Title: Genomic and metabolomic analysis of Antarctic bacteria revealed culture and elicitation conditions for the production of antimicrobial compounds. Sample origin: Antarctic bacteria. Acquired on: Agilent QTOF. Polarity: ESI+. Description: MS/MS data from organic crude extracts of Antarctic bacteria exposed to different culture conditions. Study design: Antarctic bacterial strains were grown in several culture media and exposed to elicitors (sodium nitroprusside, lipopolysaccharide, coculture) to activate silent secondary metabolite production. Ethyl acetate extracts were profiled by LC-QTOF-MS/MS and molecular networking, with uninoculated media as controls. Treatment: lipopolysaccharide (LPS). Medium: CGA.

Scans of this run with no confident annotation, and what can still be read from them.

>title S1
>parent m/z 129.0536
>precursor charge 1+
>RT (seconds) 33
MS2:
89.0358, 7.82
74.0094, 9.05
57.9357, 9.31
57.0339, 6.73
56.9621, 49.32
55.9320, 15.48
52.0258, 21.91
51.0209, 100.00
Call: Ion formula probably C6H9O3+. This scan alone may not settle the call. Much of the strong signal is not assigned to this ion.

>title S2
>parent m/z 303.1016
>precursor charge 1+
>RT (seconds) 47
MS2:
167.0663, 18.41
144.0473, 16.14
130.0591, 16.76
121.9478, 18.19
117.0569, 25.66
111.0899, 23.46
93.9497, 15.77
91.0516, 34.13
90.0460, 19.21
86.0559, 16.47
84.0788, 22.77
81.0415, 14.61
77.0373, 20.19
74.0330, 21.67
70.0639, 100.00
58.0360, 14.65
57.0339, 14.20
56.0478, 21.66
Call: By mass alone: 70.0639 C4H8N+, 57.0339 C3H5O+, 56.0478 C3H6N+.

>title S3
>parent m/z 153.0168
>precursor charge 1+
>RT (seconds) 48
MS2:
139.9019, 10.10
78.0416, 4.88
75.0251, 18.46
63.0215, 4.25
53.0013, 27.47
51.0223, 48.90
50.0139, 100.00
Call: C7H5O4+; most likely C7H4O4 as [M+H]+. No structure assigned. (p = 0.79).
Peak formulas, by exact mass: 51.0223 C4H3+ (loss of C3H2O4) | 53.0013 C3HO+ (loss of C4H4O3) | 63.0215 C5H3+ (loss of C2H2O4)

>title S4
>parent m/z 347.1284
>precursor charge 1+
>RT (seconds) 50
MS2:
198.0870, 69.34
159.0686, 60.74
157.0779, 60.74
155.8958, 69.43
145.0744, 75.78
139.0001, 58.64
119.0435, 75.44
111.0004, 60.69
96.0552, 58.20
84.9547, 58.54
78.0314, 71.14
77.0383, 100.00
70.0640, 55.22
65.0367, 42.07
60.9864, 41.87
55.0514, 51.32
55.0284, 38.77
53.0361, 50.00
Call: By mass alone: 70.0640 C4H8N+, 55.0284 C2H3N2+.

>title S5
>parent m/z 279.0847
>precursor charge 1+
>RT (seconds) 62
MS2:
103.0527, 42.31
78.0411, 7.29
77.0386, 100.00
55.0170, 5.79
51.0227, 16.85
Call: C14H15O6+; most likely C14H14O6 as [M+H]+. No structure assigned. (p = 0.73).
Peak formulas, by exact mass: 51.0227 C4H3+ | 55.0170 C3H3O+ | 77.0386 C6H5+ | 103.0527 C8H7+ (loss of C6H8O6)

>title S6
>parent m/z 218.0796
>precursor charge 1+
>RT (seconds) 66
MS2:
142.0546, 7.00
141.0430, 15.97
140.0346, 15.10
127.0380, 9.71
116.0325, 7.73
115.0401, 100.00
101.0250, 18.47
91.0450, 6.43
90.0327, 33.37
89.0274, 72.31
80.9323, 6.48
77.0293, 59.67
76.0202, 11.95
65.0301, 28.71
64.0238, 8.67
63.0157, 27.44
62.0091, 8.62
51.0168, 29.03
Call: Mass differences fit C6H6 to 140.0346.

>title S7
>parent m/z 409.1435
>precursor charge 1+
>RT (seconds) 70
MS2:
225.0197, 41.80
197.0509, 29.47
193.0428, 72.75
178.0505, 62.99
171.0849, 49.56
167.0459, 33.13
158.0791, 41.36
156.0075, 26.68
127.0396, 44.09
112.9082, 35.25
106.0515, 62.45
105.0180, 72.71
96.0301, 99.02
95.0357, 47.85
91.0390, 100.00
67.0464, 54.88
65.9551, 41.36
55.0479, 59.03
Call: By mass alone: 105.0180 C3H5O4+.

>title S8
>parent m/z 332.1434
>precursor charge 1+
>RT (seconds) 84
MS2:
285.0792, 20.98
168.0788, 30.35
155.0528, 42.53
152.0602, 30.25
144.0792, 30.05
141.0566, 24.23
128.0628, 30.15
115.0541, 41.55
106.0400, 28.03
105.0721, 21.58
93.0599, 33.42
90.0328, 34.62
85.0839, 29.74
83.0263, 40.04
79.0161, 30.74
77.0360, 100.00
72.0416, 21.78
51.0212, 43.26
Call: By mass alone: 115.0541 C9H7+.

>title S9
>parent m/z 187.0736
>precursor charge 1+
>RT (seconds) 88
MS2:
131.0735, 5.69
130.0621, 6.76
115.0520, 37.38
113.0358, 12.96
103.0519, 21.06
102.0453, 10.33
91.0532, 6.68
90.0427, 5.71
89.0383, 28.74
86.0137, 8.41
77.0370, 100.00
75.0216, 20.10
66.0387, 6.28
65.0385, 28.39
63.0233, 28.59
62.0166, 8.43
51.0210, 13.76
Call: Ion formula probably C12H11O2+. (p = 0.51).
Peak formulas, by exact mass: 63.0233 C5H3+ (loss of C7H8O2) | 65.0385 C5H5+ (loss of C7H6O2) | 77.0370 C6H5+ (loss of C6H6O2) | 89.0383 C7H5+ (loss of C5H6O2) | 91.0532 C7H7+ (loss of C5H4O2)

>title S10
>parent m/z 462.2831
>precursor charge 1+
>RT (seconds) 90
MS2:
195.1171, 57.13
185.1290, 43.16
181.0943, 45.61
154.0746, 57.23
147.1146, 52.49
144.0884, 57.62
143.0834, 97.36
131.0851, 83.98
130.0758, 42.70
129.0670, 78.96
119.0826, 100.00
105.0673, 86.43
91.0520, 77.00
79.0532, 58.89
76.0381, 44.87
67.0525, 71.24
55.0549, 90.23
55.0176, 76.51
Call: Ion formula probably C26H40NO6+. (p = 0.81).
Peak formulas, by exact mass: 55.0176 C3H3O+ | 55.0549 C4H7+ | 67.0525 C5H7+ | 79.0532 C6H7+ | 131.0851 C10H11+ | 195.1171 C15H15+

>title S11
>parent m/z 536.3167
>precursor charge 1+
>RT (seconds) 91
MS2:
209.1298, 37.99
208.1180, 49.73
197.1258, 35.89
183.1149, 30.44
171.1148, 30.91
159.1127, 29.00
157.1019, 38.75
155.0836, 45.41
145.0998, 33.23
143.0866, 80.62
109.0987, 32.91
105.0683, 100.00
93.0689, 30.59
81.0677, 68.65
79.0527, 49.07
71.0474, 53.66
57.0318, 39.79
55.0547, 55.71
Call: Ion formula probably C29H46NO8+. This scan alone may not settle the call. (p = 0.64).
Peak formulas, by exact mass: 55.0547 C4H7+ | 57.0318 C3H5O+ | 71.0474 C4H7O+ | 79.0527 C6H7+ | 93.0689 C7H9+ | 105.0683 C8H9+ | 143.0866 C11H11+ | 145.0998 C11H13+ | 155.0836 C12H11+ | 157.1019 C12H13+ | 171.1148 C13H15+ | 183.1149 C14H15+ | 208.1180 C8H18NO5+ | 209.1298 C16H17+

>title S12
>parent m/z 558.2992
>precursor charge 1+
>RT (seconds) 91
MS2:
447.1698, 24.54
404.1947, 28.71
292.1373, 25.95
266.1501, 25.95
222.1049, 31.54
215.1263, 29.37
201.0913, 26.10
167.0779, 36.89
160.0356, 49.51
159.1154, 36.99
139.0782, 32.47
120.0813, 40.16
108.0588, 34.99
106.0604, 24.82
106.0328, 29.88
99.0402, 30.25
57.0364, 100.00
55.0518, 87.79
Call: Ion formula probably C29H45NNaO8+. Another ion of the same compound would help confirm this. (p = 0.71).
Peak formulas, by exact mass: 99.0402 C3H8NaO2+ | 120.0813 C8H10N+ | 160.0356 C7H7NNaO2+ | 201.0913 C13H13O2+ | 266.1501 C16H21NNaO+

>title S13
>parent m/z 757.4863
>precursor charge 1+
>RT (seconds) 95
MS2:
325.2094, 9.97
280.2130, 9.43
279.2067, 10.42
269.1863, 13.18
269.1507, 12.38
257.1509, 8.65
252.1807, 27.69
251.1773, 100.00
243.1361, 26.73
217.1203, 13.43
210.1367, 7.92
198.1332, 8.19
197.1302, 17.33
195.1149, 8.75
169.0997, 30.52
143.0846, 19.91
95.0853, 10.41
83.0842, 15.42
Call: By mass alone: 95.0853 C7H11+, 83.0842 C6H11+.

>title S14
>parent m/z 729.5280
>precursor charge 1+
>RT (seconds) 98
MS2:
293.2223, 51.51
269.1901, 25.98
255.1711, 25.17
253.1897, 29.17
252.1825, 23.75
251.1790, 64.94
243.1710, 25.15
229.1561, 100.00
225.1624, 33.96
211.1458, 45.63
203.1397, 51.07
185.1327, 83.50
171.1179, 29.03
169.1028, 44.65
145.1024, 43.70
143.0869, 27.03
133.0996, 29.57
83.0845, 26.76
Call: By mass alone: 83.0845 C6H11+.

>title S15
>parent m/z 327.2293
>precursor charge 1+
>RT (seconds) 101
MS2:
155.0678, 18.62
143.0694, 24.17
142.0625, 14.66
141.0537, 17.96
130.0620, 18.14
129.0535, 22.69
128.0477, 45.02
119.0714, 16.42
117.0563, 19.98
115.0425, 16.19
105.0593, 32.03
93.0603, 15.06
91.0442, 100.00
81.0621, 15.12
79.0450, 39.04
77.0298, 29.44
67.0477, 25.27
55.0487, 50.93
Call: Ion formula probably C22H31O2+. This scan alone may not settle the call. Much of the strong signal is not assigned to this ion.

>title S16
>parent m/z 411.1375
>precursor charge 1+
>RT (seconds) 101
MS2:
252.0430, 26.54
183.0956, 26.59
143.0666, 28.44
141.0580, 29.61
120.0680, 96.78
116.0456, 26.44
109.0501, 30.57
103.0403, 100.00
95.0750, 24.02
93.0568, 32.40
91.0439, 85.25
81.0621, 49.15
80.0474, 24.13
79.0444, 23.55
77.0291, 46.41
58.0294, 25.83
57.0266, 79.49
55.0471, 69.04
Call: No confident match or formula.

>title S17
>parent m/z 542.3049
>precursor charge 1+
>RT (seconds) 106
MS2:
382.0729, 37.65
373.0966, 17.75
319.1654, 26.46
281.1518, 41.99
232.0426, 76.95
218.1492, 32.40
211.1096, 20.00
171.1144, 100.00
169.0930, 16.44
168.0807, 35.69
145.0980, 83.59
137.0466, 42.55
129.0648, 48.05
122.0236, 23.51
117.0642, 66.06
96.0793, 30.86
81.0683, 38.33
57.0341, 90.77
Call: C29H45NNaO7+; most likely C29H45NO7 as [M+Na]+. No structure assigned. Another ion of the same compound would help confirm this. (p = 0.88).
Peak formulas, by exact mass: 57.0341 C3H5O+ | 122.0236 C6H4NO2+ | 168.0807 C12H10N+ | 218.1492 C12H21NNaO+ | 319.1654 C20H24NaO2+

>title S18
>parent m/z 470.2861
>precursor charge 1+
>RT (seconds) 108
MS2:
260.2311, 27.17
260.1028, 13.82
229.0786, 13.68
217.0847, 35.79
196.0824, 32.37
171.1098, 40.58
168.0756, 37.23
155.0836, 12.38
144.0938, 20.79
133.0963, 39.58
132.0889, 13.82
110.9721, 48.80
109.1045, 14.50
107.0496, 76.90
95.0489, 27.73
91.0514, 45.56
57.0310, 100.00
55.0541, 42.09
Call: The ion is C26H41NNaO5+. Another ion of the same compound would help confirm this. (p = 0.93).
Peak formulas, by exact mass: 55.0541 C4H7+ | 95.0489 C6H7O+ | 107.0496 C7H7O+

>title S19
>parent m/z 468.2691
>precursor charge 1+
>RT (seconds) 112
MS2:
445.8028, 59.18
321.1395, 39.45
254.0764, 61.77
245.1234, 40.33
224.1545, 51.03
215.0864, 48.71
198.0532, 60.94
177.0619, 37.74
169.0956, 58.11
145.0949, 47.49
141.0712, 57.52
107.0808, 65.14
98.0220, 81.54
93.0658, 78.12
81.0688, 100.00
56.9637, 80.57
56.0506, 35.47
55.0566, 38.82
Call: Ion formula probably C26H39NNaO5+. Another ion of the same compound would help confirm this. (p = 0.78).
Peak formulas, by exact mass: 56.0506 C3H6N+ | 254.0764 C13H13NNaO3+

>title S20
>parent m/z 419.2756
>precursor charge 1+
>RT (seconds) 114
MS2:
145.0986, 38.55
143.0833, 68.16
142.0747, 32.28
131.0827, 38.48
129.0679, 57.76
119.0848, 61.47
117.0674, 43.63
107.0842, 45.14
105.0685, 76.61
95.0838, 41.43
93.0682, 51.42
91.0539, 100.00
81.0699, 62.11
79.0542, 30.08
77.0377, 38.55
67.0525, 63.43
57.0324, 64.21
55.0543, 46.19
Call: C25H39O5+; most likely C25H38O5 as [M+H]+. No structure assigned. (p = 0.74).
Chance of each structure: Simvastatin, CCC(C)(C)C(=O)OC1CC(C)C=C2C=CC(C)C(CCC3CC(O)CC(=O)O3)C21 as [M+H]+ (15%) | 5-Alpha-Pregnane-3-Beta-Ol-Hemisuccinate, CC(=O)C1CCC2C3CCC4CC(OC(=O)CCC(=O)O)CCC4(C)C3CCC12C as [M+H]+ (4%) | Simvastatin acid, CCC(C)(C)C(=O)OC1CC(C)C=C2C=CC(C)C(CCC(O)CC(O)CC(=O)O)C21 as [M+H-H2O]+ (3%) | other (78%)
Peak formulas, by exact mass: 55.0543 C4H7+ | 57.0324 C3H5O+ | 67.0525 C5H7+ | 77.0377 C6H5+ | 79.0542 C6H7+ | 81.0699 C6H9+ | 91.0539 C7H7+ | 93.0682 C7H9+ | 95.0838 C7H11+ | 105.0685 C8H9+ | 107.0842 C8H11+ | 119.0848 C9H11+ | 129.0679 C10H9+

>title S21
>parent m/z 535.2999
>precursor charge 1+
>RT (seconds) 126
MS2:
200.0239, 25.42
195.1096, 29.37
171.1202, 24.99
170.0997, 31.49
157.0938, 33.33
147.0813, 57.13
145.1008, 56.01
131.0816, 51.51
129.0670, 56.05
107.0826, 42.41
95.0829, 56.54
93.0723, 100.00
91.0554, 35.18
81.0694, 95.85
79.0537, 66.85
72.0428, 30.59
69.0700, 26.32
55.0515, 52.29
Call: By mass alone: 145.1008 C11H13+, 72.0428 C3H6NO+, 69.0700 C5H9+.

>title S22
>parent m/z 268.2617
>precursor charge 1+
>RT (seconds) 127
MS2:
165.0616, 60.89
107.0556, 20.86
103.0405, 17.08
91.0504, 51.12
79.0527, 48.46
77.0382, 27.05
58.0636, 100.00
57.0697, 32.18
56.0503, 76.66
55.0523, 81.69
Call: Ion formula probably C17H34NO+. Another ion of the same compound would help confirm this. (p = 0.78).
Peak formulas, by exact mass: 56.0503 C3H6N+ | 57.0697 C4H9+ | 58.0636 C3H8N+ | 77.0382 C6H5+ (loss of C11H29NO) | 79.0527 C6H7+ (loss of C11H27NO)

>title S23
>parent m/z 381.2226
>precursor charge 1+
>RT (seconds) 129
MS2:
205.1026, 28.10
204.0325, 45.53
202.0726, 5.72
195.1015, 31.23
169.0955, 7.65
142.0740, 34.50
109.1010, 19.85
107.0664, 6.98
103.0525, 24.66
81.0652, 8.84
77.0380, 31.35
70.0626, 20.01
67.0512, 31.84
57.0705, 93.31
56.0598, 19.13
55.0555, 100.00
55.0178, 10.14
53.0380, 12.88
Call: By mass alone: 109.1010 C8H13+, 57.0705 C4H9+, 55.0555 C4H7+, 55.0178 C3H3O+.

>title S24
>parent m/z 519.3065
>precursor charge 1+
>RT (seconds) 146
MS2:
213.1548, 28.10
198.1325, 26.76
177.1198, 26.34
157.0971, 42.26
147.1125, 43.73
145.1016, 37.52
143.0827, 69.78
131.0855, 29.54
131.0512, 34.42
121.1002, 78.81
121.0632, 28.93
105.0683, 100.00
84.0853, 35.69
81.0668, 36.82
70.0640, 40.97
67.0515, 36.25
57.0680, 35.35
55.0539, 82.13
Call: By mass alone: 131.0855 C10H11+, 70.0640 C4H8N+, 55.0539 C4H7+.

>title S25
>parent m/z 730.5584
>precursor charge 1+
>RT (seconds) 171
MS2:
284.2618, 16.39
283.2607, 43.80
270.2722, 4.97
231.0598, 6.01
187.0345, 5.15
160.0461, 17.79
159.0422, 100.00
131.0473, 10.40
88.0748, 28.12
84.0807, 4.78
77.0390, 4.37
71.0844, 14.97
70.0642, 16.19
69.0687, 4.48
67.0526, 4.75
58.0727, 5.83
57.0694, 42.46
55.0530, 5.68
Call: By mass alone: 88.0748 C4H10NO+, 71.0844 C5H11+, 70.0642 C4H8N+, 57.0694 C4H9+, 55.0530 C4H7+.

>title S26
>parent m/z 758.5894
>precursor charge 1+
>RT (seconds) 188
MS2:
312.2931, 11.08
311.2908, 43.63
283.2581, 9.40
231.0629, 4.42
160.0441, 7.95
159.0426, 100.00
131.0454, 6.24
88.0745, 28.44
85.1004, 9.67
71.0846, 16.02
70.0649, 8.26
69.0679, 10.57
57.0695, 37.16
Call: By mass alone: 88.0745 C4H10NO+, 85.1004 C6H13+, 71.0846 C5H11+, 70.0649 C4H8N+, 57.0695 C4H9+.
